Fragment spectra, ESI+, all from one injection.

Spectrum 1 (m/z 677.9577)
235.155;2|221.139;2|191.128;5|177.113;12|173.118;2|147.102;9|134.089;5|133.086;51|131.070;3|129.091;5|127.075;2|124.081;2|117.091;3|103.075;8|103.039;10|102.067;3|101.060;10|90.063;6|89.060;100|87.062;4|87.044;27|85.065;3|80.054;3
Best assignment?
By mass alone: 147.102 C7H15O3+, 103.075 C5H11O2+, 103.039 C4H7O3+, 101.060 C5H9O2+, 89.060 C4H9O2+, 87.044 C4H7O2+. Possible markers: 89.060 (polyethylene glycol unit). Formula: undetermined. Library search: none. Eluted at 469 s.

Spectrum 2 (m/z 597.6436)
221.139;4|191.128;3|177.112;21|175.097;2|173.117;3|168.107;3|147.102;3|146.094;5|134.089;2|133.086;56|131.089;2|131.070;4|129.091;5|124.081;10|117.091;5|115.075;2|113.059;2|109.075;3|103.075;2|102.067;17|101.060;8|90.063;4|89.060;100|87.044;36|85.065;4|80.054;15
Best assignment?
By mass alone: 101.060 C5H9O2+, 89.060 C4H9O2+, 87.044 C4H7O2+. Possible markers: 89.060 (polyethylene glycol unit). Formula: undetermined. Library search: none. Eluted at 470 s.

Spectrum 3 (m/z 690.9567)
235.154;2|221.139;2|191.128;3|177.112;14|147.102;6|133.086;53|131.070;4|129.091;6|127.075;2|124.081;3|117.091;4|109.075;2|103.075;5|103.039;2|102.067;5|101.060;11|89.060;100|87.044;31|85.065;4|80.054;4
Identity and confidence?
By mass alone: 147.102 C7H15O3+, 129.091 C7H13O2+, 103.075 C5H11O2+, 101.060 C5H9O2+, 89.060 C4H9O2+, 87.044 C4H7O2+. Possible markers: 89.060 (polyethylene glycol unit). Formula: undetermined. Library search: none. Eluted at 471 s.

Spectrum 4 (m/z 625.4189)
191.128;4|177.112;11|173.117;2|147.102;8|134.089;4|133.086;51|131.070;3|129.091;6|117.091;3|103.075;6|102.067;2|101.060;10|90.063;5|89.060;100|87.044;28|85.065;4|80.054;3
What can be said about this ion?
By mass alone: 147.102 C7H15O3+, 129.091 C7H13O2+, 103.075 C5H11O2+, 101.060 C5H9O2+, 89.060 C4H9O2+, 87.044 C4H7O2+. Possible markers: 89.060 (polyethylene glycol unit). Formula: undetermined. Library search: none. Eluted at 470 s.

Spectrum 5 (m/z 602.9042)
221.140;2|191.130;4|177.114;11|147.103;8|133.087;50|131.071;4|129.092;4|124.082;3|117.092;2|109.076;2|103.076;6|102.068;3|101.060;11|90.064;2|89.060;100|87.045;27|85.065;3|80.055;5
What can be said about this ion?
By mass alone: 101.060 C5H9O2+, 89.060 C4H9O2+, 87.045 C4H7O2+. Possible markers: 89.060 (polyethylene glycol unit). Formula: undetermined. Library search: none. Eluted at 471 s.

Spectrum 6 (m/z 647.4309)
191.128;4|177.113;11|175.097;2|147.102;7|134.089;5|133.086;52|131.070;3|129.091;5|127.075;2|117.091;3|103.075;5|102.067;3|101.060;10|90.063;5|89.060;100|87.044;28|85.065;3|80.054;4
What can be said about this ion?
By mass alone: 147.102 C7H15O3+, 101.060 C5H9O2+, 89.060 C4H9O2+, 87.044 C4H7O2+. Possible markers: 89.060 (polyethylene glycol unit). Formula: undetermined. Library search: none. Eluted at 473 s.

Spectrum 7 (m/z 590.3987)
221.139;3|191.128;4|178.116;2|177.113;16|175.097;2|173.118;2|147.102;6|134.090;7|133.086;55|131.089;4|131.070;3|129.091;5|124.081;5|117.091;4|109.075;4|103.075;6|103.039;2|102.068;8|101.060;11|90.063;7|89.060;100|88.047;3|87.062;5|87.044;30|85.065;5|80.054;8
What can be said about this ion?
By mass alone: 147.102 C7H15O3+, 129.091 C7H13O2+, 103.075 C5H11O2+, 101.060 C5H9O2+, 89.060 C4H9O2+, 87.044 C4H7O2+. Possible markers: 89.060 (polyethylene glycol unit). Formula: undetermined. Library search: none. Eluted at 475 s.

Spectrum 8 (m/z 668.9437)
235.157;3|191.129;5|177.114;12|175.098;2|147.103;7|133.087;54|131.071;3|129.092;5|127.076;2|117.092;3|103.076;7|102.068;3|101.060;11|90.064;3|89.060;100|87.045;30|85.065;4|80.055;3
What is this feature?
By mass alone: 101.060 C5H9O2+, 89.060 C4H9O2+, 87.045 C4H7O2+. Possible markers: 89.060 (polyethylene glycol unit). Formula: undetermined. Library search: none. Eluted at 471 s.

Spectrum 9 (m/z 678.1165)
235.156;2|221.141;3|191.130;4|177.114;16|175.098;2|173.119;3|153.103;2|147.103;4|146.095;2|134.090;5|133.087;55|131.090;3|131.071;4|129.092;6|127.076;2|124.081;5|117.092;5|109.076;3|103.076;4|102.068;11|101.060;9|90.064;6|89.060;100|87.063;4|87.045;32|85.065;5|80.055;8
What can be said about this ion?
By mass alone: 101.060 C5H9O2+, 89.060 C4H9O2+, 87.045 C4H7O2+. Possible markers: 89.060 (polyethylene glycol unit). Formula: undetermined. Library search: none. Eluted at 478 s.

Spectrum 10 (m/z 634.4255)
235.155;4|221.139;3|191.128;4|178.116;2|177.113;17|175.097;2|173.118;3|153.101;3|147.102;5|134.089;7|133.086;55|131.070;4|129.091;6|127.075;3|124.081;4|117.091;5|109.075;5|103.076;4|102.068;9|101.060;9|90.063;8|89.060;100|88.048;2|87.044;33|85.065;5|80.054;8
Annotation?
By mass alone: 129.091 C7H13O2+, 101.060 C5H9O2+, 89.060 C4H9O2+, 87.044 C4H7O2+. Possible markers: 89.060 (polyethylene glycol unit). Formula: undetermined. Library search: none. Eluted at 477 s.

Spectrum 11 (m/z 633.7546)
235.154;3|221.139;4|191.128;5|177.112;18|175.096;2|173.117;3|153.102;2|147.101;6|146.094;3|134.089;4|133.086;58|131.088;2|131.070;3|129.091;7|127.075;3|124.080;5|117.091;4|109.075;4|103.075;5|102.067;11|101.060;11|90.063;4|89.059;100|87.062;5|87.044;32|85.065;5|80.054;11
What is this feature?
By mass alone: 147.101 C7H15O3+, 129.091 C7H13O2+, 103.075 C5H11O2+, 101.060 C5H9O2+, 89.059 C4H9O2+, 87.044 C4H7O2+. Possible markers: 89.059 (polyethylene glycol unit). Formula: undetermined. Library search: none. Eluted at 476 s.

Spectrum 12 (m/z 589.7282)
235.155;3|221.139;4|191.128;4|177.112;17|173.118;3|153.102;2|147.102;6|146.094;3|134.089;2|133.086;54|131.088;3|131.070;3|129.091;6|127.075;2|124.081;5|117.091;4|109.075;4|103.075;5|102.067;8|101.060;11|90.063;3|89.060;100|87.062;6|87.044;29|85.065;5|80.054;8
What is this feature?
By mass alone: 147.102 C7H15O3+, 129.091 C7H13O2+, 103.075 C5H11O2+, 101.060 C5H9O2+, 89.060 C4H9O2+, 87.044 C4H7O2+, 85.065 C5H9O+. Possible markers: 89.060 (polyethylene glycol unit). Formula: undetermined. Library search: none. Eluted at 475 s.

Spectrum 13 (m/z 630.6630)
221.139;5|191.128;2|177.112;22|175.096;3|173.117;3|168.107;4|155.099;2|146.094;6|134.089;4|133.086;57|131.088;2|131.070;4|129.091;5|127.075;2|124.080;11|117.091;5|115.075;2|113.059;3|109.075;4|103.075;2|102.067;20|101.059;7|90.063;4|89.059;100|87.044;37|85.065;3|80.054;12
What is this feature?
By mass alone: 117.091 C6H13O2+, 101.059 C5H9O2+, 89.059 C4H9O2+, 87.044 C4H7O2+. Possible markers: 89.059 (polyethylene glycol unit). Formula: undetermined. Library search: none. Eluted at 472 s.

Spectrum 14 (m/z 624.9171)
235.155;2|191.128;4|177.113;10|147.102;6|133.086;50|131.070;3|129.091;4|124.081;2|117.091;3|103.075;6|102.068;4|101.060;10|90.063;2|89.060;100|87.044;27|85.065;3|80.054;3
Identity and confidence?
By mass alone: 147.102 C7H15O3+, 103.075 C5H11O2+, 101.060 C5H9O2+, 89.060 C4H9O2+, 87.044 C4H7O2+. Possible markers: 89.060 (polyethylene glycol unit). Formula: undetermined. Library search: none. Eluted at 473 s.

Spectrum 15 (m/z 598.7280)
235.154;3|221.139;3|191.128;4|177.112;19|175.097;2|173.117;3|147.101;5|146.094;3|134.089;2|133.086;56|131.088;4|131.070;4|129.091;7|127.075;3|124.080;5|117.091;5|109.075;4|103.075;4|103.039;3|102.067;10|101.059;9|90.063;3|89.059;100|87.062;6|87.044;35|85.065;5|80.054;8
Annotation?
By mass alone: 129.091 C7H13O2+, 117.091 C6H13O2+, 101.059 C5H9O2+, 89.059 C4H9O2+, 87.044 C4H7O2+, 85.065 C5H9O+. Possible markers: 89.059 (polyethylene glycol unit). Formula: undetermined. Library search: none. Eluted at 476 s.

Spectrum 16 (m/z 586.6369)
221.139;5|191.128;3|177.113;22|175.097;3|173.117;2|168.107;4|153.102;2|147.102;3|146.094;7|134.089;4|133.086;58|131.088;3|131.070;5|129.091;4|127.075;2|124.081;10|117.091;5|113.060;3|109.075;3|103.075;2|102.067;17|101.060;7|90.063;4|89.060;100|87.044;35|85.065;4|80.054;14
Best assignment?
By mass alone: 117.091 C6H13O2+, 101.060 C5H9O2+, 89.060 C4H9O2+, 87.044 C4H7O2+. Possible markers: 89.060 (polyethylene glycol unit). Formula: undetermined. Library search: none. Eluted at 469 s.

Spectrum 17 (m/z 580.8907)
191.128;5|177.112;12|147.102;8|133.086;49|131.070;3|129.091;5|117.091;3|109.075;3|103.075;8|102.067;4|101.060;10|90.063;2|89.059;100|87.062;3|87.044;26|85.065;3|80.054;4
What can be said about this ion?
By mass alone: 147.102 C7H15O3+, 103.075 C5H11O2+, 101.060 C5H9O2+, 89.059 C4H9O2+, 87.044 C4H7O2+. Possible markers: 89.059 (polyethylene glycol unit). Formula: undetermined. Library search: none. Eluted at 472 s.

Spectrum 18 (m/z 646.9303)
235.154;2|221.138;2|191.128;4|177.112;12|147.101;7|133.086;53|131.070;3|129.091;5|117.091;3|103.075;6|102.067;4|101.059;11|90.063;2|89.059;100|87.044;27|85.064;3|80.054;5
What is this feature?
By mass alone: 147.101 C7H15O3+, 129.091 C7H13O2+, 103.075 C5H11O2+, 101.059 C5H9O2+, 89.059 C4H9O2+, 87.044 C4H7O2+. Possible markers: 89.059 (polyethylene glycol unit). Formula: undetermined. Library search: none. Eluted at 473 s.

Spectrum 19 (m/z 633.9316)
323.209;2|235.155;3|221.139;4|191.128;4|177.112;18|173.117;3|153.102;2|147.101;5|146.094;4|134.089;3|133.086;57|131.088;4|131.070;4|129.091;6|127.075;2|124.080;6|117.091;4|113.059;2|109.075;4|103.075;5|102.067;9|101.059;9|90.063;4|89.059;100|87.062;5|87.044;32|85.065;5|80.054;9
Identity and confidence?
By mass alone: 129.091 C7H13O2+, 101.059 C5H9O2+, 89.059 C4H9O2+, 87.044 C4H7O2+. Possible markers: 89.059 (polyethylene glycol unit). Formula: undetermined. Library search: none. Eluted at 480 s.

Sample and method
Organism: Escherichia coli
Instrument: Orbitrap ID-X
Medium: M20
Extract: XAD resin
Method: Orbitrap ID-X LC-MS/MS
Study: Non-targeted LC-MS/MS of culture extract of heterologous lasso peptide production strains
